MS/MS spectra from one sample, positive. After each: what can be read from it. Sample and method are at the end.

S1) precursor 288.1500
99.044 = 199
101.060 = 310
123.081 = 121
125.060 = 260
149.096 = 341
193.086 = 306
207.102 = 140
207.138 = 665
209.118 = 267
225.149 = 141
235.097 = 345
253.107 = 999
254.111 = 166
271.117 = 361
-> No annotation. Retention 1.8 min.

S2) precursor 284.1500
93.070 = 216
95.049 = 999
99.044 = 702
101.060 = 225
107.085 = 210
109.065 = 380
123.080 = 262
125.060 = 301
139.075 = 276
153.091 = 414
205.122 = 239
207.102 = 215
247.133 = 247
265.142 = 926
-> Small ions: 125.060 C7H9O2+, 123.080 C8H11O+, 109.065 C7H9O+, 107.085 C8H11+, 101.060 C5H9O2+, 99.044 C5H7O2+, 95.049 C6H7O+, 93.070 C7H9+. Retention 2.0 min.

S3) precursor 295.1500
81.070 = 336 C6H9+
93.070 = 267 C7H9+
95.086 = 368 C7H11+
105.070 = 379 C8H9+
107.086 = 331 C8H11+
109.065 = 246 C7H9O+
119.085 = 289 C9H11+
127.112 = 239 C8H15O+
131.086 = 317 C10H11+
133.101 = 572 C10H13+
175.112 = 773 C12H15O+
235.133 = 999 C14H19O3+ (loss of H5NaO2)
277.216 = 247
295.152 = 247 C14H24NaO5+ (precursor)
-> Best ion formula, uncertain: C14H24NaO5+. This ion alone may not settle the call. Retention 3.1 min.

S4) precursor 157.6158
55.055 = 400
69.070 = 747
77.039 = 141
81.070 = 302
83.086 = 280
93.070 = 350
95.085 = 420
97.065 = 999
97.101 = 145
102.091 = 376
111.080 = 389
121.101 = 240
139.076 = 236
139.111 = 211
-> No confident match or formula. Retention 3.9 min.

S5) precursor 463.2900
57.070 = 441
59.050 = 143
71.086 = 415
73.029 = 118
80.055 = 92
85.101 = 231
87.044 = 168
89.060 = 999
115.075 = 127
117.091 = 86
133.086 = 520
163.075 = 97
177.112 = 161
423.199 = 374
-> Formula candidates: C23H43O9+ 0.66. If right, neutral C23H42O9, [M+H]+. Assuming C23H43O9+: main product ions: 177.112 C8H17O4+, 163.075 C10H11O2+, 133.086 C6H13O3+, 117.091 C6H13O2+, 115.075 C6H11O2+, 89.060 C4H9O2+, 87.044 C4H7O2+, 85.101 C6H13+, 73.029 C3H5O2+, 71.086 C5H11+, 59.050 C3H7O+, 57.070 C4H9+. Retention 4.5 min.

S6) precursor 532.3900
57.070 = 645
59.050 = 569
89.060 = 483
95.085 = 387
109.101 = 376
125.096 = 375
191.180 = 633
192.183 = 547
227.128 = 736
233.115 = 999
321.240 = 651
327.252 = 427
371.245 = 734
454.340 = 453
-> Small ions: 125.096 C8H13O+, 109.101 C8H13+, 95.085 C7H11+, 89.060 C4H9O2+, 59.050 C3H7O+, 57.070 C4H9+. Often a marker: 89.060 (polyethylene glycol unit); isomers are possible. Retention 5.3 min.

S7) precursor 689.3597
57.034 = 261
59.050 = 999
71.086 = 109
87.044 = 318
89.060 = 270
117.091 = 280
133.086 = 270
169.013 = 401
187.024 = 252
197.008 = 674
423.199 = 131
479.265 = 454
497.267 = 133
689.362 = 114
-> Small ions: 133.086 C6H13O3+, 117.091 C6H13O2+, 89.060 C4H9O2+, 87.044 C4H7O2+, 71.086 C5H11+, 59.050 C3H7O+, 57.034 C3H5O+. Often a marker: 133.086 (polyethylene glycol unit), 89.060 (polyethylene glycol unit); isomers are possible. Retention 5.5 min.

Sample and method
Sample origin: Homo sapiens
Mass spectrometer: Q Exactive
Method: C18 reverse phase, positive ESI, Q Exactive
Time: day 3
Extract: ethanol-water (9:1)
Material: arm skin swab
